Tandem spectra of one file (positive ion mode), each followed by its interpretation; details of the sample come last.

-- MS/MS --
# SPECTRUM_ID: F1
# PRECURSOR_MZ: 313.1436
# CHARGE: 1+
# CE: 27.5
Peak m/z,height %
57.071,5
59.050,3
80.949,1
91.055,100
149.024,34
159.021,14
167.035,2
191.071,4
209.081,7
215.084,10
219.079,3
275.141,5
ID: [M+H]+ of C19H20O4; probably Benzyl butyl phthalate, CCCCOC(=O)c1ccccc1C(=O)OCc1ccccc1 or a near isomer. Likely class: Benzene and substituted derivatives. Retention 436 s.
Peak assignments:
- 57.071 C4H9+
- 91.055 C7H7+
- 149.024 C8H5O3+
- 191.071 C11H11O3+
- 209.081 C11H13O4+
Candidates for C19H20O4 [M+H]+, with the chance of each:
- Benzyl butyl phthalate, CCCCOC(=O)c1ccccc1C(=O)OCc1ccccc1: 0.83
- other: 0.17

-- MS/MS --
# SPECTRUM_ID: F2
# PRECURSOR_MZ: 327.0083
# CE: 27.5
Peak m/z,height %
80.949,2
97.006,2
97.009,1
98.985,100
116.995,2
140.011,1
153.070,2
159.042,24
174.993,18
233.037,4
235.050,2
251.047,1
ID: Best ion formula, uncertain: C9H19Cl3O4P+. Retention 436 s.

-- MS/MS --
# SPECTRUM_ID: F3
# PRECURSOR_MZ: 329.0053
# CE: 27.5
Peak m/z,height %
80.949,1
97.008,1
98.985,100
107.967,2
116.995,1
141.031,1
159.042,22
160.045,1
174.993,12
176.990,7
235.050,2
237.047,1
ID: Best ion formula, uncertain: C9H19Cl3O4P+. What was isolated is the M+2 isotope of that ion. Retention 436 s.

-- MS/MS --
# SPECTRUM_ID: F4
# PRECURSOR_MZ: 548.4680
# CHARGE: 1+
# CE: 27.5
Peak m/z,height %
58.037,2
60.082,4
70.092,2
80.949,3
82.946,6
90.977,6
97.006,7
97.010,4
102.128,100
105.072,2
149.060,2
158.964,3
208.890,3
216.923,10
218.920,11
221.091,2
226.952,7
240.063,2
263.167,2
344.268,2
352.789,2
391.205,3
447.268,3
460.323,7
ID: Formula candidates: C34H62NO4+, score 0.10. By mass alone: 102.128 C6H16N+. Retention 438 s.

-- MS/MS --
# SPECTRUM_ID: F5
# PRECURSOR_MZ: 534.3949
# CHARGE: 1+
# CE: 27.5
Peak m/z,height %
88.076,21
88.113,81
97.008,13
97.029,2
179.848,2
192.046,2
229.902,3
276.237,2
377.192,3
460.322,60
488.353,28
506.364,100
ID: Formula candidates: C35H52NO3+, score 0.89. Under C35H52NO3+: fragment formulas: 506.364 C33H48NO3+, 488.353 C33H46NO2+, 460.322 C31H42NO2+, 88.113 C5H14N+, 88.076 C4H10NO+. Neutral losses: C2H4 to 506.364. The spectrum may be mixed. Retention 439 s.

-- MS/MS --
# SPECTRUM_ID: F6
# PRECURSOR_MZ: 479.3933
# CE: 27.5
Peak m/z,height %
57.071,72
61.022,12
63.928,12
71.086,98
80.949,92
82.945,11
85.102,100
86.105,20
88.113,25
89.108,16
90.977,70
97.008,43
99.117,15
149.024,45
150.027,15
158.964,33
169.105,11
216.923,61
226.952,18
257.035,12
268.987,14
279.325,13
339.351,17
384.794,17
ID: Best ion formula, uncertain: C29H52NO4+. What was isolated is the M+1 isotope of that ion. Retention 439 s.

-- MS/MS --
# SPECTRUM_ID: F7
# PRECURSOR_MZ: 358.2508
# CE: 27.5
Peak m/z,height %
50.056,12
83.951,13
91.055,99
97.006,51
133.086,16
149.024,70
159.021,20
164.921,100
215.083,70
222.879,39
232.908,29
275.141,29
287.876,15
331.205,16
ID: By mass alone: 133.086 C6H13O3+, 91.055 C7H7+. The spectrum may be mixed. Retention 440 s.

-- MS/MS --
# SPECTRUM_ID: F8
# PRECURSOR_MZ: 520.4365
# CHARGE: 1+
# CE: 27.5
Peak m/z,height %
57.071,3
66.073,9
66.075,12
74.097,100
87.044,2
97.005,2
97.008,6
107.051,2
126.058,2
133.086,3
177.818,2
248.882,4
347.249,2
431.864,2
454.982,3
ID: Formula candidates: C32H58NO4+, score 0.78. By mass alone: 74.097 C4H12N+. Retention 441 s.

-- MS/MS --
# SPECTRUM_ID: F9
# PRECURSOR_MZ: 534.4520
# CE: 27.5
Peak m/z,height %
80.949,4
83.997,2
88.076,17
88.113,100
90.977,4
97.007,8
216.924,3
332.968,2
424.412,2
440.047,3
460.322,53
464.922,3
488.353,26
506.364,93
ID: By mass alone: 88.113 C5H14N+, 88.076 C4H10NO+. The spectrum may be mixed. Retention 441 s.

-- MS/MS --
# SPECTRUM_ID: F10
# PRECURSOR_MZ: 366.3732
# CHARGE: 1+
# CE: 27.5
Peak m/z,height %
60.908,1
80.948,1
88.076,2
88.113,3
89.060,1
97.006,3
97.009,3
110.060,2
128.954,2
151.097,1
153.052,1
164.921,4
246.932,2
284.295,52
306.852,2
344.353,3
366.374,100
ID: Formula candidates: C24H48NO+, score 0.72. The first would be C24H47NO as [M+H]+. Under C24H48NO+: peaks explained: 284.295 C18H38NO+, 88.113 C5H14N+. Retention 442 s.

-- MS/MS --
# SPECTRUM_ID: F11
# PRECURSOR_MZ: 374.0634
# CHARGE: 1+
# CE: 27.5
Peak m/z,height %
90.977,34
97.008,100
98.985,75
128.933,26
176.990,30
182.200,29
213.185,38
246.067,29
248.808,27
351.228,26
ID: Likely inorganic or metal-containing ion. A better scan would help confirm this. Retention 445 s.

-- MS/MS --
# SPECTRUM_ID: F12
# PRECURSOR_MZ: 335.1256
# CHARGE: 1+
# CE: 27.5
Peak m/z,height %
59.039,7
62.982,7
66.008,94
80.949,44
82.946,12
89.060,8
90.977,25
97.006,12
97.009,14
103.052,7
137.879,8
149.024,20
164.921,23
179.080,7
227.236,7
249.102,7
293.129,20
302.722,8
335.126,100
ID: Ion formula C19H20NaO4+; adduct and structure open. Another ion of the same compound would help confirm this. Retention 445 s.

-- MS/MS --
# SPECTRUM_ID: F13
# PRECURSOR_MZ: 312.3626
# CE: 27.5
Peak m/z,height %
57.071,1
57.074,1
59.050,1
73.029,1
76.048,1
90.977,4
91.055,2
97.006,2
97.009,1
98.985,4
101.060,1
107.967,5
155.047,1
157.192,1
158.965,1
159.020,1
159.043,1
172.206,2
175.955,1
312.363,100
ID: By mass alone: 172.206 C11H26N+, 101.060 C5H9O2+, 91.055 C7H7+, 73.029 C3H5O2+, 59.050 C3H7O+. Retention 447 s.

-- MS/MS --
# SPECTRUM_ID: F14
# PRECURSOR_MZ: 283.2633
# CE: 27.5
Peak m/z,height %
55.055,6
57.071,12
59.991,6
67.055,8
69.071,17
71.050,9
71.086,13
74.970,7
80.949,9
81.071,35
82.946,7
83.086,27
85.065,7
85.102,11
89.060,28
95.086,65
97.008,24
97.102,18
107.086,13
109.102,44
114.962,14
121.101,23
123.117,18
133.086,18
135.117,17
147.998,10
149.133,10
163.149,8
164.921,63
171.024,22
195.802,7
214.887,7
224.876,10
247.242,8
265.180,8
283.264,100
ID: Ion C18H35O2+, likely [M+H]+ of C18H34O2; structure open. Retention 448 s.
Peak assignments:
- 55.055 C4H7+
- 57.071 C4H9+
- 67.055 C5H7+
- 69.071 C5H9+
- 71.050 C4H7O+
- 71.086 C5H11+
- 81.071 C6H9+
- 83.086 C6H11+
- 85.065 C5H9O+
- 85.102 C6H13+
- 95.086 C7H11+
- 97.102 C7H13+
- 107.086 C8H11+
- 109.102 C8H13+
- 121.101 C9H13+
- 123.117 C9H15+
- 135.117 C10H15+
- 149.133 C11H17+
- 283.264 precursor

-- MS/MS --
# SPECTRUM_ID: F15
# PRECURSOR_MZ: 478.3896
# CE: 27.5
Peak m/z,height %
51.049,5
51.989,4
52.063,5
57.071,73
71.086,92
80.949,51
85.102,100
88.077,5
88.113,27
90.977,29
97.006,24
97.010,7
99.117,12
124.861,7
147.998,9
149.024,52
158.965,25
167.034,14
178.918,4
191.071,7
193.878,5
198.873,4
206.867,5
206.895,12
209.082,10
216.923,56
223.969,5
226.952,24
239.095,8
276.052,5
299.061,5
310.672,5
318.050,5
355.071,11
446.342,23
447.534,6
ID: Best ion formula, uncertain: C29H52NO4+. Retention 449 s.
Peak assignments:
- 57.071 C4H9+
- 71.086 C5H11+
- 85.102 C6H13+
- 99.117 C7H15+
- 149.024 C8H5O3+
- 167.034 C8H7O4+
- 191.071 C11H11O3+
- 209.082 C11H13O4+
- 446.342 C28H46O4+•

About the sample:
Organism: Homo sapiens
MS platform: Thermo Q Exactive Orbitrap
This injection: extract: hexane phase; treatment: adipogenic differentiation cocktail; material: Adipocyte spheroids; time: day 19; method: hexane phase; reversed phase C18; positive mode; strain: TERT-hWA
Data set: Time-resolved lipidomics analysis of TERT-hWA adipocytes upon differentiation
